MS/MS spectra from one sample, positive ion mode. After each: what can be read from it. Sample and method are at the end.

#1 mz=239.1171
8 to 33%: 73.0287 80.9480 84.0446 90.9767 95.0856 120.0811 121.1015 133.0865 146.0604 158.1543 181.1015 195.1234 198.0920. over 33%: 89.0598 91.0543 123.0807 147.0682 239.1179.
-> Best ion formula, uncertain: C15H15N2O+. A better scan would help confirm this. tR 269 s.

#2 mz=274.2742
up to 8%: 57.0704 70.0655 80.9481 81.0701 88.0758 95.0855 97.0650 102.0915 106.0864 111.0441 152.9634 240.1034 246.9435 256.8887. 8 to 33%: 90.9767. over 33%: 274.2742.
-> Ion formula C16H36NO2+; adduct and structure open. tR 271 s.

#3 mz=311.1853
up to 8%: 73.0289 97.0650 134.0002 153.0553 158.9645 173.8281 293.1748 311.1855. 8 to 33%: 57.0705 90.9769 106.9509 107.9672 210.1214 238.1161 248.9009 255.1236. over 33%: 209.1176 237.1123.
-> Likely formula C17H26O5 ([M+H]+, ion C17H27O5+). Confidence 0.79. tR 272 s.
Peak assignments: 311.1855: C17H27O5+ (precursor); 293.1748: C17H25O4+ (H2O lost); 255.1236: C13H19O5+ (C4H8 lost); 237.1123: C13H17O4+ (C4H10O lost); 209.1176: C12H17O3+; 153.0553: C8H9O3+; 97.0650: C6H9O+; 73.0289: C3H5O2+; 57.0705: C4H9+

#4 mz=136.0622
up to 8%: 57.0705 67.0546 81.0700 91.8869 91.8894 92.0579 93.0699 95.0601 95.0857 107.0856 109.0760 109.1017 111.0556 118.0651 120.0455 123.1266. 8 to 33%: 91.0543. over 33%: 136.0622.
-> Best ion formula, uncertain: C5H6N5+. tR 272 s.

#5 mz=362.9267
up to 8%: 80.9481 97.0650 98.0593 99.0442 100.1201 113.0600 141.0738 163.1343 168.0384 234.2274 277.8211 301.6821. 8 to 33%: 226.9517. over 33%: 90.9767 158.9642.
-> Reads as salt cluster ion (C5H5O10Na6+). Confidence 0.94. tR 273 s.

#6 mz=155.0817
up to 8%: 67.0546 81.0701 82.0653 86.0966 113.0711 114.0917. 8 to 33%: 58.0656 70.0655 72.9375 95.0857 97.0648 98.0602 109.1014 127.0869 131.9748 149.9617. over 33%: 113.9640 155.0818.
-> Likely formula C7H10N2O2 ([M+H]+, ion C7H11N2O2+). tR 274 s.

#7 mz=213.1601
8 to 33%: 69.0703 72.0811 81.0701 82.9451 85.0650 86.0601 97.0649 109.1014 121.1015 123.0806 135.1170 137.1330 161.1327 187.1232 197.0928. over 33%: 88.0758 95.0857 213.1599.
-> Best ion formula, uncertain: C11H21N2O2+. Another ion of the same compound would help confirm this. Confidence 0.68. tR 275 s.
Peak assignments: 213.1599: C11H21N2O2+ (precursor); 137.1330: C10H17+ (CH4N2O2 lost); 135.1170: C10H15+ (CH6N2O2 lost); 123.0806: C8H11O+ (C3H10N2O lost); 121.1015: C9H13+ (C2H8N2O2 lost); 109.1014: C8H13+; 97.0649: C6H9O+; 95.0857: C7H11+; 88.0758: C4H10NO+; 86.0601: C4H8NO+; 85.0650: C5H9O+; 81.0701: C6H9+; 72.0811: C4H10N+; 69.0703: C5H9+

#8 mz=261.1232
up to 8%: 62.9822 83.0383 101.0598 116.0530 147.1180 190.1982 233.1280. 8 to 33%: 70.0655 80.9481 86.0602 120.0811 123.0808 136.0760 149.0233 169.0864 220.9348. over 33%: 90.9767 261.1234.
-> Ion formula C14H17N2O3+; adduct and structure open. tR 279 s.

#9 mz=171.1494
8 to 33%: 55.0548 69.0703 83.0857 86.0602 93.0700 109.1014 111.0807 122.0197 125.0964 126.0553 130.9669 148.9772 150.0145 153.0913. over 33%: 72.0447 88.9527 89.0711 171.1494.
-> Likely formula C9H18N2O ([M+H]+, ion C9H19N2O+). Confidence 0.78. tR 284 s.
Peak assignments: 171.1494: C9H19N2O+ (precursor); 125.0964: C8H13O+ (CH6N2 lost); 111.0807: C7H11O+ (C2H8N2 lost); 109.1014: C8H13+ (CH6N2O lost); 93.0700: C7H9+ (C2H10N2O lost); 89.0711: C3H9N2O+ (C6H10 lost); 86.0602: C4H8NO+ (C5H11N lost); 83.0857: C6H11+ (C3H8N2O lost); 72.0447: C3H6NO+ (C6H13N lost); 69.0703: C5H9+; 55.0548: C4H7+

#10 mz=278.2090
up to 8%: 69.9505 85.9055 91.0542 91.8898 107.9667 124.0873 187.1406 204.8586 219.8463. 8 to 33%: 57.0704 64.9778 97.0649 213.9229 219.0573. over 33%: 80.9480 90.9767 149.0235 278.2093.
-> Ion formula C15H29NNaO2+; adduct and structure open. Another ion of the same compound would help confirm this. Some main peaks are unassigned, so the spectrum may be mixed. tR 284 s.

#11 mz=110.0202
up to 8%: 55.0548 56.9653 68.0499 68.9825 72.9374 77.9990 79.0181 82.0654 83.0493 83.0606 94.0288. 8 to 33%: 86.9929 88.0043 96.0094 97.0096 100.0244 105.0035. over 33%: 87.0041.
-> Reads as magnesium adduct ion (MgC2H4N3O+). Confidence 0.91. tR 285 s.

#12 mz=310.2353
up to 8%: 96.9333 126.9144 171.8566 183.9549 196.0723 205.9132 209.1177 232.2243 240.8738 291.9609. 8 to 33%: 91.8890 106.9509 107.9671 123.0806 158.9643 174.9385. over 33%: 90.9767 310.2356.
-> Ion formula C16H33NNaO3+; adduct and structure open. Another ion of the same compound would help confirm this. Some main peaks are unassigned, so the spectrum may be mixed. tR 287 s.

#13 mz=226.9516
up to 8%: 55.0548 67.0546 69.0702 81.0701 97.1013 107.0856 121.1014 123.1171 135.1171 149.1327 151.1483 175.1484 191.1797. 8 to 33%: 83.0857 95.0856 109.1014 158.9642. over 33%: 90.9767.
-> Reads as salt cluster ion (C3H3O6Na4+). Confidence 0.97. tR 289 s.

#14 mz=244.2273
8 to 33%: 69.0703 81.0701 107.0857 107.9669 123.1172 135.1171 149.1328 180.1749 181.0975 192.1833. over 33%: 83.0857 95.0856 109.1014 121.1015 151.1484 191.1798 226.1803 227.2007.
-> Ion formula C14H30NO2+; adduct and structure open. Confidence 1.00. tR 289 s.
Peak assignments: 227.2007: C14H27O2+ (NH3 lost); 191.1798: C14H23+ (2 H2O + NH3 lost); 180.1749: C12H22N+ (C2H8O2 lost); 151.1484: C11H19+ (C3H11NO2 lost); 149.1328: C11H17+ (C3H13NO2 lost); 123.1172: C9H15+; 121.1015: C9H13+; 109.1014: C8H13+; 107.0857: C8H11+; 95.0856: C7H11+; 83.0857: C6H11+; 81.0701: C6H9+; 69.0703: C5H9+

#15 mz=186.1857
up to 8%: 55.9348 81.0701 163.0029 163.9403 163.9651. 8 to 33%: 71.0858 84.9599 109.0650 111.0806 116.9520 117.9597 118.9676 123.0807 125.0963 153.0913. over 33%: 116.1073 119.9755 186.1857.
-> Likely formula C11H23NO ([M+H]+, ion C11H24NO+). tR 290 s.

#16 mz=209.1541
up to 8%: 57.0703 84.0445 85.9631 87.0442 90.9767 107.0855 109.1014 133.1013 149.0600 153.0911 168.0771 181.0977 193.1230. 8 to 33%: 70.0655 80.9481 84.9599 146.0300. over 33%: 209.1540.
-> Precursor loses C4H8 to 153.0911. Low-mass fragments fit 133.1013 C10H13+, 109.1014 C8H13+, 107.0855 C8H11+, 87.0442 C4H7O2+, 57.0703 C4H9+. tR 290 s.

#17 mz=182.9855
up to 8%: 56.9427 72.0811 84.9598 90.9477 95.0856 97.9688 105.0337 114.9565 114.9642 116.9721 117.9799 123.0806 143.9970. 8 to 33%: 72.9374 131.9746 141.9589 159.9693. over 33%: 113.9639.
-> Likely inorganic or metal-containing ion. Confidence 0.80. tR 292 s.

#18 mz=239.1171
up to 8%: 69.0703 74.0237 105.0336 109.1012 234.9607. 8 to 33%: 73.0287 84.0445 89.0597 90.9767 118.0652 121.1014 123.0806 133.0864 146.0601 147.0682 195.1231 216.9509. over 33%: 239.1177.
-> Best ion formula, uncertain: C15H15N2O+. A better scan would help confirm this. tR 292 s.

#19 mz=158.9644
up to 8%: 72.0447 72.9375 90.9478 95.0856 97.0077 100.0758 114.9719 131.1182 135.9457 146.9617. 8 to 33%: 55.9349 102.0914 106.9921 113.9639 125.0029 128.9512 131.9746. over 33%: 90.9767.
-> No annotation. tR 292 s.

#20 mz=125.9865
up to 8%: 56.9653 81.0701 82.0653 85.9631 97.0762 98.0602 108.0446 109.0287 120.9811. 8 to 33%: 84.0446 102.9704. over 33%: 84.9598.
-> Reads as calcium adduct ion (CaC3H4NO2+). Confidence 0.65. tR 296 s.

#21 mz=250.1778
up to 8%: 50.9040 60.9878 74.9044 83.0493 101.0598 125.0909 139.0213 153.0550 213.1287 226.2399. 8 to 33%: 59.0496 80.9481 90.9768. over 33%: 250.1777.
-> Ion formula C13H25NNaO2+; adduct and structure open. Another ion of the same compound would help confirm this. tR 296 s.

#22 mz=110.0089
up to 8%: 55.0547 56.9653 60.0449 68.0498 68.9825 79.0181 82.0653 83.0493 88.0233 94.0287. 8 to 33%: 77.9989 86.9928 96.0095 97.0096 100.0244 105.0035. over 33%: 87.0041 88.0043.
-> Reads as magnesium adduct ion (MgC3H4NO2+). Confidence 0.94. tR 297 s.

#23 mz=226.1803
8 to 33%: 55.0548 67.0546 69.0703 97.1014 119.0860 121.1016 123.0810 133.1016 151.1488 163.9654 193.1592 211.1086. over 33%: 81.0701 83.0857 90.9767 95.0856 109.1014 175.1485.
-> Best ion formula, uncertain: C13H24NO2+. Confidence 0.85. tR 298 s.
Peak assignments: 151.1488: C11H19+ (C2H5NO2 lost); 133.1016: C10H13+ (C3H11NO2 lost); 123.0810: C8H11O+; 121.1016: C9H13+; 119.0860: C9H11+; 109.1014: C8H13+; 97.1014: C7H13+; 95.0856: C7H11+; 83.0857: C6H11+; 81.0701: C6H9+; 69.0703: C5H9+; 67.0546: C5H7+; 55.0548: C4H7+

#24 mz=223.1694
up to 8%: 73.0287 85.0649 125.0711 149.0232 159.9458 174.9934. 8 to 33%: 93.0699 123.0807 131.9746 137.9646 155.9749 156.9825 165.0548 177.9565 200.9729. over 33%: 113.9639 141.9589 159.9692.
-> Likely formula C14H22O2 ([M+H]+, ion C14H23O2+). Some main peaks are unassigned, so the spectrum may be mixed. tR 298 s.

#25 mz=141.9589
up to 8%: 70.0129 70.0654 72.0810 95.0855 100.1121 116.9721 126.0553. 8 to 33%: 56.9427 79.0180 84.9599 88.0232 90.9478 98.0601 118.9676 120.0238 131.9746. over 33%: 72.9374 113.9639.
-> Likely inorganic or metal-containing ion. Confidence 0.80. tR 300 s.

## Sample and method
Run details: blank or medium control
